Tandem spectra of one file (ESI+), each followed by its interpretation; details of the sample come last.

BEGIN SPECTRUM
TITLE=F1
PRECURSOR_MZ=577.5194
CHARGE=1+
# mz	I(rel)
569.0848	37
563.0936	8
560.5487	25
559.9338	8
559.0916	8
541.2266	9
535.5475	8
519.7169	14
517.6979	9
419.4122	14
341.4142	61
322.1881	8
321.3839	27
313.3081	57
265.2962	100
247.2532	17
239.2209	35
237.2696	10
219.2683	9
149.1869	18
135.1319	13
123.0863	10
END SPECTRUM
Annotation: Ion formula C37H69O4+; adduct and structure open. A better scan would help confirm this. Retention time: 0.2 min.

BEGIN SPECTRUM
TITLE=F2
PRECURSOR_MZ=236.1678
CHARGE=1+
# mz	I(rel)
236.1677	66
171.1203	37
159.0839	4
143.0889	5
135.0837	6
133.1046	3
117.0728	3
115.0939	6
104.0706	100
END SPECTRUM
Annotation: Formula candidates: C11H26NO2S+ 0.89. Top candidate: [M+H]+ of C11H25NO2S. If C11H26NO2S+: main product ions: 171.1203 C10H19S+, 143.0889 C8H15S+, 135.0837 C6H15OS+, 104.0706 C4H10NO2+. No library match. Retention time: 0.6 min.

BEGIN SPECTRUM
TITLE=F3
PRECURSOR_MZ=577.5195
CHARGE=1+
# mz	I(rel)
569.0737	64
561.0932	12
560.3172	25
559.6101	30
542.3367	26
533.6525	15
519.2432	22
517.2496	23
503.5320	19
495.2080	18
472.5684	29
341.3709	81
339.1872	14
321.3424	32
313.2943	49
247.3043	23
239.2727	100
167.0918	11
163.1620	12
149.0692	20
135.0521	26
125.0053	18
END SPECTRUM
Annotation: Ion formula C37H69O4+; adduct and structure open. A better scan would help confirm this. Retention time: 1.2 min.

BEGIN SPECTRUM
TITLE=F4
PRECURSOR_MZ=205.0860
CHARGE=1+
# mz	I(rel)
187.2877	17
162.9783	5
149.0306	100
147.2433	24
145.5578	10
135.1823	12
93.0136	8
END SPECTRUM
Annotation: Likely inorganic or metal-containing ion. A better scan would help confirm this. (p = 0.77). Retention time: 1.3 min.

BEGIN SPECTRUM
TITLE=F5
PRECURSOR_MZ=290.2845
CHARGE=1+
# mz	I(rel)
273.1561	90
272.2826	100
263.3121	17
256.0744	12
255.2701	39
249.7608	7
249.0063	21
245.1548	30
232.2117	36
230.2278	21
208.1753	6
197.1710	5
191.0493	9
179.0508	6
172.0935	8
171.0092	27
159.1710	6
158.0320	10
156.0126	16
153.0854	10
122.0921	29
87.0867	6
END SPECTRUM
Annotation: Tentative composition C20H36N+. Much of the strong signal is not assigned to this ion. Retention time: 2.3 min.

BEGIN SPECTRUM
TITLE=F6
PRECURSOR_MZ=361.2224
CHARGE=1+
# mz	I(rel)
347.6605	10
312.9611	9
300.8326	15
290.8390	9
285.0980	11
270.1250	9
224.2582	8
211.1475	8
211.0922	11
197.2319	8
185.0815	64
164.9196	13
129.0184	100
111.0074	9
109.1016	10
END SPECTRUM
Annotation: Small ions: 129.0184 C5H5O4+, 111.0074 C5H3O3+, 109.1016 C8H13+. No formula scored well. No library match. Retention time: 2.3 min.

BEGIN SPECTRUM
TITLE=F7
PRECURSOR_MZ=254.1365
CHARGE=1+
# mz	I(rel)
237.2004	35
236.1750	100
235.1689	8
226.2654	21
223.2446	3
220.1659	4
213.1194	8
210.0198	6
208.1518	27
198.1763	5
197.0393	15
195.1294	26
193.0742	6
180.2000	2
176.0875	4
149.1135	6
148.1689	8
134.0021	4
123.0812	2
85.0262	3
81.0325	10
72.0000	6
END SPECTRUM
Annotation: Tentative composition C11H21NNaO4+. Another ion of the same compound would help confirm this. Much of the strong signal is not assigned to this ion. Retention time: 3.2 min.

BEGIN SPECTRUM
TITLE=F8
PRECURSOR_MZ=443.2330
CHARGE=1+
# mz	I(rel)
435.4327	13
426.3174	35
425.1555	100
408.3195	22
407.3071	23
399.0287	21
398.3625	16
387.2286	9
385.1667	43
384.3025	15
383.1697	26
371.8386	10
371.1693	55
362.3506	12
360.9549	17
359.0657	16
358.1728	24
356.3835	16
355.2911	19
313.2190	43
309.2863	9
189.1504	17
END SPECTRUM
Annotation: Tentative composition C28H31N2O3+. Retention time: 3.6 min.

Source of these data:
Sample origin: Homo sapiens
Acquired on: LTQ Orbitrap Velos
Method: positive ion mode lipidomics, LC-MS/MS
Material: cultured cells (lipid extract)
Genotype: ZIKV NS4B expression
Strain: HEK293T cell line
Project: A global lipid map defines a network essential for Zika virus replication
